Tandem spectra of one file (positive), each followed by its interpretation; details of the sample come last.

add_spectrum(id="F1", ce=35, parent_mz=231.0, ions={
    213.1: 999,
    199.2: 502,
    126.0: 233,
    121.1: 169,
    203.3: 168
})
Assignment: Ion formula probably C6H8KO7+. This ion alone may not settle the call. RT = 8.2 min

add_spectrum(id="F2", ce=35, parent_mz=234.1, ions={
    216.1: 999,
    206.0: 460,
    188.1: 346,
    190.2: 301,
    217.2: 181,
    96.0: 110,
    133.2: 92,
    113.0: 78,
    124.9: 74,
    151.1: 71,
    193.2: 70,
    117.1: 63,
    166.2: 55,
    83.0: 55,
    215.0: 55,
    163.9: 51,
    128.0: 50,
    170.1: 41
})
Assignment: Ion formula probably C8H12NO7+. This ion alone may not settle the call. RT = 8.2 min

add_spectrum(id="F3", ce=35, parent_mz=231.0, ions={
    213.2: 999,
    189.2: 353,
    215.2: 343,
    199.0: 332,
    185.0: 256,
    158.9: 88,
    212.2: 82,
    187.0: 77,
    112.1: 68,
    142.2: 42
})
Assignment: Ion formula probably C6H8KO7+. This ion alone may not settle the call. RT = 8.2 min

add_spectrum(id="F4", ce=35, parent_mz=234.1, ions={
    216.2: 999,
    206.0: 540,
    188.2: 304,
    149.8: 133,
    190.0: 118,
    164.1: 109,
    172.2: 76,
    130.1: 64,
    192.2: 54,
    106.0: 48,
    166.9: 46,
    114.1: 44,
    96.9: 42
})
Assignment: Ion formula probably C8H12NO7+. This ion alone may not settle the call. RT = 8.2 min

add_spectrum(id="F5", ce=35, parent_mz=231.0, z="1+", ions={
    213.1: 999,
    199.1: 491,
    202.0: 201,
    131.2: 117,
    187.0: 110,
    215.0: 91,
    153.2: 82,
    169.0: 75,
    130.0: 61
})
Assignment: Ion formula probably C6H8KO7+. This ion alone may not settle the call. RT = 8.2 min

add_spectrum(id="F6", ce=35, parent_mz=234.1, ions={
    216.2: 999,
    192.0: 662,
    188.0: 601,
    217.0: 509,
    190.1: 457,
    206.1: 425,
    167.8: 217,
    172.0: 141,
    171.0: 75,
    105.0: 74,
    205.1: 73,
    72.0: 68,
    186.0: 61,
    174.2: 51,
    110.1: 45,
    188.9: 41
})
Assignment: Ion formula probably C8H12NO7+. This ion alone may not settle the call. RT = 8.2 min

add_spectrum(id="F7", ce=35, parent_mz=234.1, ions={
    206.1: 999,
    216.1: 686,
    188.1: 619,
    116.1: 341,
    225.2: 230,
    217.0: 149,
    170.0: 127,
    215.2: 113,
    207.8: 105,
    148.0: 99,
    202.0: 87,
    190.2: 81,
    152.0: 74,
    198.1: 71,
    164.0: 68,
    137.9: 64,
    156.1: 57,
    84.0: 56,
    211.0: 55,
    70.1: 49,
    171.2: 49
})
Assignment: Ion formula probably C8H12NO7+. This ion alone may not settle the call. RT = 8.3 min

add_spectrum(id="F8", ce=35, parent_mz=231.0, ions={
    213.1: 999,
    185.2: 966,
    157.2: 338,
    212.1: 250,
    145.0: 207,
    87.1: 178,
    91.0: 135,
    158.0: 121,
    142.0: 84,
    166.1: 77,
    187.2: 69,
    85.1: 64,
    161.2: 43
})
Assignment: Ion formula probably C6H8KO7+. This ion alone may not settle the call. RT = 8.3 min

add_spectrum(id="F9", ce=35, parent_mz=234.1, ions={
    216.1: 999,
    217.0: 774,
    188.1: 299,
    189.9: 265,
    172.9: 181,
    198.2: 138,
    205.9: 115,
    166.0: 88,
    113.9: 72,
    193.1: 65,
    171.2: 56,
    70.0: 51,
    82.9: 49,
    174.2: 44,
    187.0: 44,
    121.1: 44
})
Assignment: Ion formula probably C8H12NO7+. This ion alone may not settle the call. RT = 8.3 min

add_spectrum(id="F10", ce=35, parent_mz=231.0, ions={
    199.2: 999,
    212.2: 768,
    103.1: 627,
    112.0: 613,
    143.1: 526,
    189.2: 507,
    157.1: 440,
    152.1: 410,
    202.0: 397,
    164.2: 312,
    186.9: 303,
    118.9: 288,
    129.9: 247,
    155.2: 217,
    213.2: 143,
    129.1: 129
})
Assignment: Ion formula probably C6H8KO7+. This ion alone may not settle the call. RT = 8.4 min

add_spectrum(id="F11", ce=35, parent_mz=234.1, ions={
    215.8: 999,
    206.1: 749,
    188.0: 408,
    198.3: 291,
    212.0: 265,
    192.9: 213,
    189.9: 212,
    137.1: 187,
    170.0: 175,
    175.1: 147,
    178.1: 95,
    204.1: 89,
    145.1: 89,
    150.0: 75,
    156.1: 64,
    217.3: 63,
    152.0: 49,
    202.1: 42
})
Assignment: Ion formula probably C8H12NO7+. This ion alone may not settle the call. RT = 8.4 min

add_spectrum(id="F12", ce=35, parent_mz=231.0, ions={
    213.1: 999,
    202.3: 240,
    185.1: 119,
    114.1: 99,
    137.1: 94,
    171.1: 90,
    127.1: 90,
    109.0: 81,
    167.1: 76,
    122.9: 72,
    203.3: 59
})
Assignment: Ion formula probably C6H8KO7+. This ion alone may not settle the call. RT = 8.4 min

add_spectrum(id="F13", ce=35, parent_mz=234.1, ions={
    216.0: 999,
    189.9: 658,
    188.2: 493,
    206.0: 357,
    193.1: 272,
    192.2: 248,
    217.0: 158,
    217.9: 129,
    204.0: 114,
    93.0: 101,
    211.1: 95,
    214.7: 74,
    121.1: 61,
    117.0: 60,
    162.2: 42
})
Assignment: Ion formula probably C8H12NO7+. This ion alone may not settle the call. RT = 8.4 min

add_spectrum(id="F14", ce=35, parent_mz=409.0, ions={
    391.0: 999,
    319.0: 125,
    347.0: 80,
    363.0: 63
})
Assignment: Reads as inorganic or metal-containing ion. This scan alone may not settle the call. RT = 8.9 min

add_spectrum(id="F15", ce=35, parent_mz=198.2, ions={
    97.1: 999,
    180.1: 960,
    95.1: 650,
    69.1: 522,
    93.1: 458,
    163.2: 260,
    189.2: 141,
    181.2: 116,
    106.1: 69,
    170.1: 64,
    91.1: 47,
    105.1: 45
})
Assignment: Ion formula probably C12H24NO+. RT = 9.8 min

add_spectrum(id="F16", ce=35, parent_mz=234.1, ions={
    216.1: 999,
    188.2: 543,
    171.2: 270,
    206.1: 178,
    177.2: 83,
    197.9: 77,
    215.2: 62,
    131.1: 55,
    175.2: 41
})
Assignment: Ion formula probably C8H12NO7+. This ion alone may not settle the call. RT = 10.1 min

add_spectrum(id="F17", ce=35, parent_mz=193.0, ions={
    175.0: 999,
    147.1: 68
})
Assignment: Ion formula probably C6H9O7+. This ion alone may not settle the call. RT = 10.1 min

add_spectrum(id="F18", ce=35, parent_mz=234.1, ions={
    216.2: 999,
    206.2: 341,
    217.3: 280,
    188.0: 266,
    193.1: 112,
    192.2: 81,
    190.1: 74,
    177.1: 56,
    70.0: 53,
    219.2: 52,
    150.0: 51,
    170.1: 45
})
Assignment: Ion formula probably C8H12NO7+. This ion alone may not settle the call. RT = 10.1 min

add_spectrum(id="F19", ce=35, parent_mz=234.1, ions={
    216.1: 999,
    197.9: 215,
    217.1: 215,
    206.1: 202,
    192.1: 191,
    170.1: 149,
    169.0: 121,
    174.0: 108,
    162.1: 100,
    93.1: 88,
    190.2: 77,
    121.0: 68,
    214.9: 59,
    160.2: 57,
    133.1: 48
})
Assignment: Ion formula probably C8H12NO7+. This ion alone may not settle the call. RT = 10.1 min

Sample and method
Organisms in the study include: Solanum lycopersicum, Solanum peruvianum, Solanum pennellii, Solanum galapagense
Instrument: LTQ-FT (Thermo Fisher Scientific)
Sample metadata: organism: Solanum lycopersicum; cultivar: Furikoma; tissue: fruit
Study: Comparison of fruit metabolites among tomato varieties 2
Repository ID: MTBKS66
